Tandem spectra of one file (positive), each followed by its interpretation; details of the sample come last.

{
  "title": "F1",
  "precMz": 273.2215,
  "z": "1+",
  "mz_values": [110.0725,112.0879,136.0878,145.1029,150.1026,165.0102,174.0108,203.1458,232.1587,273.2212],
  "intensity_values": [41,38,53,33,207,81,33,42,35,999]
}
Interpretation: Ion formula probably C19H29O+. This scan alone may not settle the call. Observed at 404 s.

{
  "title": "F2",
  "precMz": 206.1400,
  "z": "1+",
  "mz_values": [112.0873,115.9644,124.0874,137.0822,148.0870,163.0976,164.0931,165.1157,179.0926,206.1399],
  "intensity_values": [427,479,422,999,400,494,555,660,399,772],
  "ion": ["C5H10N3+ loss of C5H6N2","","C6H10N3+ loss of C4H6N2","C6H9N4+ loss of C4H7N","C8H10N3+ loss of C2H6N2","C8H11N4+ loss of C2H5N","C7H10N5+ loss of C3H6","","","C10H16N5+ precursor"]
}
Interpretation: Ion formula probably C10H16N5+. Observed at 405 s.

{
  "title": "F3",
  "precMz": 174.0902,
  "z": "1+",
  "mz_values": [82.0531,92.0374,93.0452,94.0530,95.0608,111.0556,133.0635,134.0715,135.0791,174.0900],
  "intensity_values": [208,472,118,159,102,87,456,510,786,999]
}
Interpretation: Fragments with one fitting formula: 134.0715 C7H8N3+. Formula: undetermined. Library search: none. Observed at 406 s.

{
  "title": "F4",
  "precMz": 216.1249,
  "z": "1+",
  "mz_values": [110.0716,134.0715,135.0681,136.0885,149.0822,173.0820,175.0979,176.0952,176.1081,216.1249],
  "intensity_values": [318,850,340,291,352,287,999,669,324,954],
  "ion": ["C5H8N3+","C7H8N3+ loss of C4H6N2","","","C7H9N4+ loss of C4H5N","C9H9N4+ loss of C2H5N","C9H11N4+ loss of C2H3N","","","C11H14N5+ precursor"]
}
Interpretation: Ion formula probably C11H14N5+. The call may need more than this one scan. Observed at 408 s.

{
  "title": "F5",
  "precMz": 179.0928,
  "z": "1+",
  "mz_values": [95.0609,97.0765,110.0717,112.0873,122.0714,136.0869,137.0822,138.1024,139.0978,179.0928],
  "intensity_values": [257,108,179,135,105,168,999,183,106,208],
  "ion": ["C5H7N2+ loss of C3H4N2O","C5H9N2+ loss of C3H2N2O","C5H8N3+ loss of C3H3NO","C5H10N3+ loss of C3HNO","C6H8N3+ loss of C2H3NO","C7H10N3+ loss of HNCO","C6H9N4+ loss of C2H2O","","","C8H11N4O+ precursor"]
}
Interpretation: C8H11N4O+; most likely C8H10N4O as [M+H]+. No structure assigned. Observed at 408 s.

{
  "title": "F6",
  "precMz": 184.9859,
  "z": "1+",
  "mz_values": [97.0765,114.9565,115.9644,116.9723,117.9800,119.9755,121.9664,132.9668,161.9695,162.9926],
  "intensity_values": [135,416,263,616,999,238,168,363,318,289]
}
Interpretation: Reads as inorganic or metal-containing ion. Observed at 409 s.

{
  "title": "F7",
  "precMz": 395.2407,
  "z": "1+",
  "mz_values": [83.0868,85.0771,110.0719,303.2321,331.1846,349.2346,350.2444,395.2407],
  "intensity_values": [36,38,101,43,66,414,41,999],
  "ion": ["","","","C20H31O2+ loss of H5NaO4","","C19H34NaO4+ loss of CH2O2","","C20H36NaO6+ precursor"]
}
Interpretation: Ion formula probably C20H36NaO6+. This scan alone may not settle the call. Observed at 409 s.

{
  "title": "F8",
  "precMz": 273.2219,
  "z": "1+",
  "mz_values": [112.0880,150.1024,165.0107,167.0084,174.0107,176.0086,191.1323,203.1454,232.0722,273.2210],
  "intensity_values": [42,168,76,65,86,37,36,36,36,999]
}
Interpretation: Ion formula probably C19H29O+. This scan alone may not settle the call. Observed at 410 s.

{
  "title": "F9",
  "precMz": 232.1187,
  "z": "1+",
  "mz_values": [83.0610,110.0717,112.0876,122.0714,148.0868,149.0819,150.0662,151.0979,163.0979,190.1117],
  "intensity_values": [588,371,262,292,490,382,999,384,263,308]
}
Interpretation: Fragments with one fitting formula: 148.0868 C8H10N3+, 122.0714 C6H8N3+, 83.0610 C4H7N2+. Tentative formulas, best first: C11H14N5O+ 0.14. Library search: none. Observed at 411 s.

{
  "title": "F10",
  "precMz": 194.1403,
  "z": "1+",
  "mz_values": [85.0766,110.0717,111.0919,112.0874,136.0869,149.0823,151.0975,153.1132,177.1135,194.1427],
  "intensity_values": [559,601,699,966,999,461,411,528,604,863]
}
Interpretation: Losses from the precursor: NH3 to 177.1135, C2H7N to 149.0823. Fragments with one fitting formula: 153.1132 C7H13N4+, 136.0869 C7H10N3+, 111.0919 C6H11N2+, 85.0766 C4H9N2+. Formula: undetermined. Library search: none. Observed at 414 s.

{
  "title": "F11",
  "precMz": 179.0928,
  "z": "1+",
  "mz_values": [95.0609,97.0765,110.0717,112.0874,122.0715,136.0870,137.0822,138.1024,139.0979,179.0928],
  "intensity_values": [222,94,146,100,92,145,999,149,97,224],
  "ion": ["C5H7N2+ loss of C3H4N2O","C5H9N2+ loss of C3H2N2O","C5H8N3+ loss of C3H3NO","C5H10N3+ loss of C3HNO","C6H8N3+ loss of C2H3NO","C7H10N3+ loss of HNCO","C6H9N4+ loss of C2H2O","","","C8H11N4O+ precursor"]
}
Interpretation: C8H11N4O+; most likely C8H10N4O as [M+H]+. No structure assigned. Observed at 414 s.

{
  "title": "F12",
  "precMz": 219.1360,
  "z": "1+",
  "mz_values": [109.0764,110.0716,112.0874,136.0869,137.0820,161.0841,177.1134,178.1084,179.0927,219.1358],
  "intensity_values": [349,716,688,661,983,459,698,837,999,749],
  "ion": ["C6H9N2+","C5H8N3+","C5H10N3+","C7H10N3+ loss of C3H5N3","C6H9N4+ loss of C4H6N2","","","C8H12N5+ loss of C2H3N","","C10H15N6+ precursor"]
}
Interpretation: The ion is C10H15N6+. Observed at 415 s.

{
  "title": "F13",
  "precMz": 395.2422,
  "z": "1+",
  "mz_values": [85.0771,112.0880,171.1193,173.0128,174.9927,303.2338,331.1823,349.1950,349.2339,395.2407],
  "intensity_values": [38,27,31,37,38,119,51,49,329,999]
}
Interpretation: Ion formula probably C20H36NaO6+. This scan alone may not settle the call. Observed at 415 s.

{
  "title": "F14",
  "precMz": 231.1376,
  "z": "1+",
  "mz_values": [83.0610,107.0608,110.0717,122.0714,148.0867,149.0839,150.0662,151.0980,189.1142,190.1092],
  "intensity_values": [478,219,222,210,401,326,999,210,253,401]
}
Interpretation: Fragments with one fitting formula: 83.0610 C4H7N2+. Formula: undetermined. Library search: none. Observed at 415 s.

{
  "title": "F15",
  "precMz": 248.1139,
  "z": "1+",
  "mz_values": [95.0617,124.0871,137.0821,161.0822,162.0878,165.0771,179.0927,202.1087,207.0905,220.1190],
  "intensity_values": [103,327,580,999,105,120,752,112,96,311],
  "ion": ["","C6H10N3+","C6H9N4+","C8H9N4+ loss of C3H5NO2","","C7H9N4O+ loss of C4H5NO","C8H11N4O+ loss of C3H3NO","C10H12N5+ loss of CH2O2","","C10H14N5O+ loss of CO"]
}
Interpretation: Ion formula probably C11H14N5O2+. Observed at 415 s.

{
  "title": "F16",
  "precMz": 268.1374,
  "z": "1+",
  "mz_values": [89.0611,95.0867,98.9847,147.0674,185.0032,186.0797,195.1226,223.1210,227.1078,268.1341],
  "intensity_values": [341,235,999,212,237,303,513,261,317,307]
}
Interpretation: Ion formula probably C10H22NO7+. The call may need more than this one scan. Much of the strong signal is not assigned to this ion. Observed at 415 s.

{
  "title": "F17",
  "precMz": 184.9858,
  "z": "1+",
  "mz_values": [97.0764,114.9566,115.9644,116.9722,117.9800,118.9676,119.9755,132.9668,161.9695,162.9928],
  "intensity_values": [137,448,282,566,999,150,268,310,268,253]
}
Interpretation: Reads as inorganic or metal-containing ion. Observed at 416 s.

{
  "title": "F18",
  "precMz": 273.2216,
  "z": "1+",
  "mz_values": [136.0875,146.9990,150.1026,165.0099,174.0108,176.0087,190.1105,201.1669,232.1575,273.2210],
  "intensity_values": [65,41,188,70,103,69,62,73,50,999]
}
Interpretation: Ion formula probably C19H29O+. This scan alone may not settle the call. Observed at 416 s.

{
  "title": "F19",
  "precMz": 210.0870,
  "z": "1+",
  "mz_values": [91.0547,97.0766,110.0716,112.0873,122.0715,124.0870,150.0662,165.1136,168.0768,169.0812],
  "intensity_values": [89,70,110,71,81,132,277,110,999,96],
  "ion": ["C7H7+","C5H9N2+","C5H8N3+","C5H10N3+ loss of C4H2O3","C6H8N3+ loss of C3H4O3","C6H10N3+ loss of C3H2O3","C7H8N3O+ loss of C2H4O2","","C7H10N3O2+ loss of C2H2O",""]
}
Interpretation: Ion formula probably C9H12N3O3+. Observed at 416 s.

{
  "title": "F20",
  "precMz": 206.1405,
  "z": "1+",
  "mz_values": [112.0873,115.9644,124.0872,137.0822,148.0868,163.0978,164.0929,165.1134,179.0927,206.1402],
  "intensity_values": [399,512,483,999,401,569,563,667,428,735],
  "ion": ["C5H10N3+ loss of C5H6N2","","C6H10N3+ loss of C4H6N2","C6H9N4+ loss of C4H7N","C8H10N3+ loss of C2H6N2","C8H11N4+ loss of C2H5N","C7H10N5+ loss of C3H6","C8H13N4+ loss of C2H3N","","C10H16N5+ precursor"]
}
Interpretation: Ion formula probably C10H16N5+. Observed at 417 s.

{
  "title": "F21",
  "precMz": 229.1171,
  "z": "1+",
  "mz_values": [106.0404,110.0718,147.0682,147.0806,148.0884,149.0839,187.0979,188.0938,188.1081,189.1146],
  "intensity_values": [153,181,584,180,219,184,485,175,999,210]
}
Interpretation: Formula: undetermined. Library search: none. Observed at 417 s.

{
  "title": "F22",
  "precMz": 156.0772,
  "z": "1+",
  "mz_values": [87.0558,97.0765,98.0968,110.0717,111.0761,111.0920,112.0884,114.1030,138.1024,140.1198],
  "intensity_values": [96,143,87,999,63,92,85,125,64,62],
  "ion": ["C3H7N2O+ loss of C3H3NO","C5H9N2+ loss of CHNO2","","C5H8N3+ loss of CH2O2","","","","","",""]
}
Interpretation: Tentatively histidine, NC(Cc1c[nH]cn1)C(=O)O (C6H9N3O2, [M+H]+). Observed at 417 s.
Candidates for C6H9N3O2 [M+H]+, with the chance of each: histidine, NC(Cc1c[nH]cn1)C(=O)O (54%); something else (46%)

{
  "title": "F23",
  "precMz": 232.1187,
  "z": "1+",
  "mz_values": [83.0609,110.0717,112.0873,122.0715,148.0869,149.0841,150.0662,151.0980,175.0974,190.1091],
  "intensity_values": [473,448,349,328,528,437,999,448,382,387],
  "ion": ["C4H7N2+","C5H8N3+","C5H10N3+","C6H8N3+","C8H10N3+ loss of C3H4N2O","C9H11NO+•","C7H8N3O+ loss of C4H6N2","C7H11N4+ loss of C4H3NO","C9H11N4+ loss of C2H3NO","C9H12N5+ loss of C2H2O"]
}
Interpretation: Ion formula probably C11H14N5O+. This ion alone may not settle the call. Observed at 418 s.

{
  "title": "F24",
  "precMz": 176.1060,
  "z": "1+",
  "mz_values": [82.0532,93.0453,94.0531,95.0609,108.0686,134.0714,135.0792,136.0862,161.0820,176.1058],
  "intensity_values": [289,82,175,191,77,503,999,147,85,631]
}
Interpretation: Fragments with one fitting formula: 134.0714 C7H8N3+. Formula: undetermined. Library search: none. Observed at 419 s.

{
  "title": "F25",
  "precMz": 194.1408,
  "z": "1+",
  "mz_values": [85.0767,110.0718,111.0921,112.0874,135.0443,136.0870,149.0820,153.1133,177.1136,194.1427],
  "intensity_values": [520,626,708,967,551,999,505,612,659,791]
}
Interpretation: Losses from the precursor: NH3 to 177.1136. Tentative formulas, best first: C9H16N5+ 0.72. If C9H16N5+: assigned ions: 153.1133 C7H13N4+, 149.0820 C7H9N4+, 136.0870 C7H10N3+, 112.0874 C5H10N3+, 111.0921 C6H11N2+, 110.0718 C5H8N3+, 85.0767 C4H9N2+. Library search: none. Observed at 420 s.

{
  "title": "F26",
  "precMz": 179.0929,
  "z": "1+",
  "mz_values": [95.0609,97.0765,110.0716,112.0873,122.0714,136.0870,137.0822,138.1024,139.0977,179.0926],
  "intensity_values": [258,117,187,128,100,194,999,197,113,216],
  "ion": ["C5H7N2+ loss of C3H4N2O","C5H9N2+ loss of C3H2N2O","C5H8N3+ loss of C3H3NO","C5H10N3+ loss of C3HNO","C6H8N3+ loss of C2H3NO","C7H10N3+ loss of HNCO","C6H9N4+ loss of C2H2O","","","C8H11N4O+ precursor"]
}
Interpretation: C8H11N4O+; most likely C8H10N4O as [M+H]+. No structure assigned. Observed at 420 s.

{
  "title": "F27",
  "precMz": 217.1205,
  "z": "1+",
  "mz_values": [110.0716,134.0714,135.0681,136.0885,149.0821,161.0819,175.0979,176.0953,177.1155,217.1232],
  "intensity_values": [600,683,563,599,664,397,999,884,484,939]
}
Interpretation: Fragments with one fitting formula: 134.0714 C7H8N3+. Formula: undetermined. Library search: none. Observed at 420 s.

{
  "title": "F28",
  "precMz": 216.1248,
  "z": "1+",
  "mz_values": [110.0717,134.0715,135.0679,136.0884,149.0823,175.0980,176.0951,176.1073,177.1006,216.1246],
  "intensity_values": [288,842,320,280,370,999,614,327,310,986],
  "ion": ["C5H8N3+","C7H8N3+ loss of C4H6N2","","","C7H9N4+ loss of C4H5N","C9H11N4+ loss of C2H3N","","","","C11H14N5+ precursor"]
}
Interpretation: The ion is C11H14N5+. This scan alone may not settle the call. Observed at 420 s.

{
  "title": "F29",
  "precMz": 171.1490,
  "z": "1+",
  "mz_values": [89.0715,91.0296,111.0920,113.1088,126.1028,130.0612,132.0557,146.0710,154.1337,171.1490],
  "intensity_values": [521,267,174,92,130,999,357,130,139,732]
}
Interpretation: Ion formula probably C9H19N2O+. This scan alone may not settle the call. Observed at 420 s.

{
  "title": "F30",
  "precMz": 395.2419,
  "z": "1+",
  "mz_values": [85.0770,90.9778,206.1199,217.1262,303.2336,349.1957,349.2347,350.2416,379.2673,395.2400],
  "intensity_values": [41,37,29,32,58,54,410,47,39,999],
  "ion": ["","","","","C20H31O2+ loss of H5NaO4","","C19H34NaO4+ loss of CH2O2","","","C20H36NaO6+ precursor"]
}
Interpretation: Ion formula probably C20H36NaO6+. This scan alone may not settle the call. Observed at 421 s.

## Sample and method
Listed for the study as a whole: Homo sapiens, environmental samples
Instrument: Orbitrap (Q-Exactive)
Preparation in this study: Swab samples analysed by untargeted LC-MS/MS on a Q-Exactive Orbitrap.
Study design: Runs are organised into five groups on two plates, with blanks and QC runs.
Material: swab
Repository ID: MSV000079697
